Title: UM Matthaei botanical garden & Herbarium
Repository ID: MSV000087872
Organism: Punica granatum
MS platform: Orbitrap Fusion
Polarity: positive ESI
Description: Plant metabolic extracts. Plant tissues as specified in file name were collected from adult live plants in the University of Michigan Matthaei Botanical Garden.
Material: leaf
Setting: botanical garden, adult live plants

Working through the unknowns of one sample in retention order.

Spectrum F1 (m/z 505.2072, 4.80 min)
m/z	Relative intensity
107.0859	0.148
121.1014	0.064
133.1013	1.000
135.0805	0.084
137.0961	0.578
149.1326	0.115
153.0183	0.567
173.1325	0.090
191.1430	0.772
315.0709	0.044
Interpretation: Tentatively CC1=CC(=O)CC(C)(C)C1C=CC(C)OC1OC(COC(=O)c2cc(O)c(O)c(O)c2)C(O)C(O)C1O or a related isomer (C26H34O11, [M+H-H2O]+). Estimated probability 0.50.
Possible structures for C26H34O11 [M+H-H2O]+ (probability): CC1=CC(=O)CC(C)(C)C1C=CC(C)OC1OC(COC(=O)c2cc(O)c(O)c(O)c2)C(O)C(O)C1O: 0.18; other: 0.82
Peak assignments: 107.0859 C8H11+; 121.1014 C9H13+; 133.1013 C10H13+; 135.0805 C9H11O+; 137.0961 C9H13O+; 149.1326 C11H17+; 153.0183 C7H5O4+; 173.1325 C13H17+; 191.1430 C13H19O+; 315.0709 C13H15O9+

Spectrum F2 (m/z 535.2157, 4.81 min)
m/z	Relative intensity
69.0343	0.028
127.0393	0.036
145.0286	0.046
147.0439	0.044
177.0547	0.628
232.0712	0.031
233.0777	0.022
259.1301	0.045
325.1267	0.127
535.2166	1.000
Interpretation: Ion formula probably C22H40KO12+. Another ion of the same compound would help confirm this. Estimated probability 0.60.
Peak assignments: 69.0343 C4H5O+; 145.0286 C9H5O2+; 147.0439 C9H7O2+; 177.0547 C10H9O3+; 259.1301 C11H24KO4+; 535.2166 precursor

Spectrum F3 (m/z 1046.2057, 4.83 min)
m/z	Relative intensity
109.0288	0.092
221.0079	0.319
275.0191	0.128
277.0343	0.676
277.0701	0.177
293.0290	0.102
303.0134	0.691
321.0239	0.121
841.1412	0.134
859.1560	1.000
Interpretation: Ion formula probably C45H44NO28+. Another ion of the same compound would help confirm this. Estimated probability 0.66.
Peak assignments: 109.0288 C6H5O2+; 275.0191 C13H7O7+; 277.0343 C13H9O7+; 277.0701 C14H13O6+; 293.0290 C13H9O8+; 321.0239 C14H9O9+; 841.1412 C30H35NO27+•; 859.1560 C38H35O23+

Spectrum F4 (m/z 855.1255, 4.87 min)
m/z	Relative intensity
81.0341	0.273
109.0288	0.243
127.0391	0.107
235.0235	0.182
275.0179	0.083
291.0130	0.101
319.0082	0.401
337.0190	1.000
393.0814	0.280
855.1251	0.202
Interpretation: By mass alone: 109.0288 C6H5O2+, 81.0341 C5H5O+.

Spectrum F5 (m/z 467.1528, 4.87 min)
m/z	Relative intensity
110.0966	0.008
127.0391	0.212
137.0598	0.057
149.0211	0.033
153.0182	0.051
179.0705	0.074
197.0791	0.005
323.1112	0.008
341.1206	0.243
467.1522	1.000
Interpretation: Ranked ion formulas (unconfirmed): C20H28NaO11+ 0.58. Top candidate: [M+Na]+ of C20H28O11. Under C20H28NaO11+: main product ions: 341.1206 C14H22NaO8+, 179.0705 C10H11O3+, 153.0182 C7H5O4+, 149.0211 C6H6NaO3+, 137.0598 C8H9O2+.

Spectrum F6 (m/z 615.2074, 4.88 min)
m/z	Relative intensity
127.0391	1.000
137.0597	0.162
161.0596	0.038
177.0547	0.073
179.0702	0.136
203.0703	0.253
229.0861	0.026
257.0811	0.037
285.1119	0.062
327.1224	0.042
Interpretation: Ion formula probably C31H35O13+. Estimated probability 0.51.
Peak assignments: 137.0597 C8H9O2+; 177.0547 C10H9O3+; 179.0702 C10H11O3+; 203.0703 C12H11O3+; 285.1119 C17H17O4+; 327.1224 C19H19O5+

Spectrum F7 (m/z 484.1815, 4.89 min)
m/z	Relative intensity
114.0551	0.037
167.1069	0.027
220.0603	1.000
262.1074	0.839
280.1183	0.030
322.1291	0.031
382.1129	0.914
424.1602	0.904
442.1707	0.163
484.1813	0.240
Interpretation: Ion formula probably C22H30NO11+. Estimated probability 0.56.
Peak assignments: 220.0603 C11H10NO4+; 262.1074 C14H16NO4+; 382.1129 C17H20NO9+; 424.1602 C20H26NO9+ loss of C2H4O2; 442.1707 C20H28NO10+ loss of C2H2O; 484.1813 precursor

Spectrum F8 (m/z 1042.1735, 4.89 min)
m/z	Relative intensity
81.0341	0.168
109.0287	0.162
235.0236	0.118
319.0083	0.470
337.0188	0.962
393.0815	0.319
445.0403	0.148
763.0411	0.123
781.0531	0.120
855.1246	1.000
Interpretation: By mass alone: 109.0287 C6H5O2+, 81.0341 C5H5O+.
